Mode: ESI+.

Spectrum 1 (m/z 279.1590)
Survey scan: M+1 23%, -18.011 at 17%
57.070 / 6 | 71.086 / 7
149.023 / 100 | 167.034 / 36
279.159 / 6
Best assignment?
Tentatively MEHP, CCCCC(CC)COC(=O)c1ccccc1C(=O)O (C16H22O4, [M+H]+). RT = 11.9 min Energy setting: 21.
Peak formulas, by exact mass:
  279.159 precursor
  167.034 C8H7O4+
  149.023 C8H5O3+
  71.086 C5H11+
  57.070 C4H9+
Chance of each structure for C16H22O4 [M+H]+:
  MEHP, CCCCC(CC)COC(=O)c1ccccc1C(=O)O: 0.67
  Octyl hydrogen phthalate, CCCCCCCCOC(=O)c1ccccc1C(=O)O: 0.04
  none of these: 0.29

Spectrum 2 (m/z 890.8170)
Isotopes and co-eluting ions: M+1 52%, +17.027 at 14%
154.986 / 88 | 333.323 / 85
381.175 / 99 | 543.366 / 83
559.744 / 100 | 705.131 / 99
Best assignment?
Ion formula probably C56H108NO6+. This scan alone may not settle the call. RT = 11.9 min Energy setting: 21.

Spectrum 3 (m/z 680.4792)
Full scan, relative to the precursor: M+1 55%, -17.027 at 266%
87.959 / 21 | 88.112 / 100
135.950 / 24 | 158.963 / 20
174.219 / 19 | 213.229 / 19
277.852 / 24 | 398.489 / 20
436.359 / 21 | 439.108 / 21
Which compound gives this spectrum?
Composition C42H67NO4P+; not identified further. Another ion of the same compound would help confirm this. Some main peaks are unassigned, so the spectrum may be mixed. RT = 11.9 min Energy setting: 21.

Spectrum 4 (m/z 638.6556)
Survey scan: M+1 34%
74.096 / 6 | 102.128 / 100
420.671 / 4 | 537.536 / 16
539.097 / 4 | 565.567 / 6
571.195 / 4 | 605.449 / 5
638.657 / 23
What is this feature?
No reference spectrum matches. Candidate ion formulas, none certain: C40H84N3O2+ (score 0.46, explains 63%). RT = 11.9 min Energy setting: 21.

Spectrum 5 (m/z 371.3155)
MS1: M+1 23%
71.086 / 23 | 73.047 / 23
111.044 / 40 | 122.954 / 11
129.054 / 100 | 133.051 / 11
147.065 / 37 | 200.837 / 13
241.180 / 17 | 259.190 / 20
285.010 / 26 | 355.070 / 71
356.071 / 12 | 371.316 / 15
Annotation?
Likely Di(2-ethylhexyl) adipate, CCCCC(CC)COC(=O)CCCCC(=O)OCC(CC)CCCC (C22H42O4, [M+H]+). This scan alone may not settle the call. RT = 11.9 min Energy setting: 21.
Peak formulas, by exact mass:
  371.316 precursor
  259.190 C14H27O4+ (*OC(=O)CCCCC(=O)OCC(CC)CCCC)
  241.180 C14H25O3+ (*C(=O)CCCCC(=O)OCC(CC)CCCC)
  147.065 C6H11O4+
  129.054 C6H9O3+
  111.044 C6H7O2+
  71.086 C5H11+
Chance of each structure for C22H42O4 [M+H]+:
  Di(2-ethylhexyl) adipate, CCCCC(CC)COC(=O)CCCCC(=O)OCC(CC)CCCC: 0.70
  Dioctyl adipate, CCCCCCCCOC(=O)CCCCC(=O)OCCCCCCCC: 0.06
  none of these: 0.24

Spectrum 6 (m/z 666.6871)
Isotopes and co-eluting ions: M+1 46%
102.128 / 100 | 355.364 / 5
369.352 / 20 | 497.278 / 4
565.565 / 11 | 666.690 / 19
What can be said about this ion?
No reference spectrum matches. Candidate ion formulas, none certain: C42H88N3O2+ (score 0.35, explains 42%). RT = 11.9 min Energy setting: 21.

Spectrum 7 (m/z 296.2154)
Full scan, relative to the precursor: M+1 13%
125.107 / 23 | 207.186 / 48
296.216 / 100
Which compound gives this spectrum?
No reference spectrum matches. Candidate ion formulas, none certain: C16H30N3S+ (score 0.80, explains 76%). Top candidate: [M+H]+ of C16H29N3S. Under C16H30N3S+: assigned ions: 207.186 C13H23N2+, 125.107 C7H13N2+. RT = 11.9 min Energy setting: 21.

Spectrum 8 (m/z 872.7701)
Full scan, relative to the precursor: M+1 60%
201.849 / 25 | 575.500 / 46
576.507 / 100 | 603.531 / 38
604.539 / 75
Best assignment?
Composition C55H102NO6+; not identified further. RT = 11.9 min Energy setting: 21.

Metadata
Source: Homo sapiens; human cytomegalovirus
Mass spectrometer: Thermo Orbitrap Exploris 240
Study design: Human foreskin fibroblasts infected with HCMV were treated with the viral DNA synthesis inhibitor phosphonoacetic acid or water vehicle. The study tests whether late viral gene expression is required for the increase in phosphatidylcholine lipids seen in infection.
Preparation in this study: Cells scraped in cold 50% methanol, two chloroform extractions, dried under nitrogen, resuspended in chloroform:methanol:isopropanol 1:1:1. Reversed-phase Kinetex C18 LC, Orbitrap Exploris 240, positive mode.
Treatment: HCMV infection with vehicle (water)
Method: positive mode, reversed phase C18
Time: 72 hours post infection
Material: cultured primary fibroblast cells
Strain: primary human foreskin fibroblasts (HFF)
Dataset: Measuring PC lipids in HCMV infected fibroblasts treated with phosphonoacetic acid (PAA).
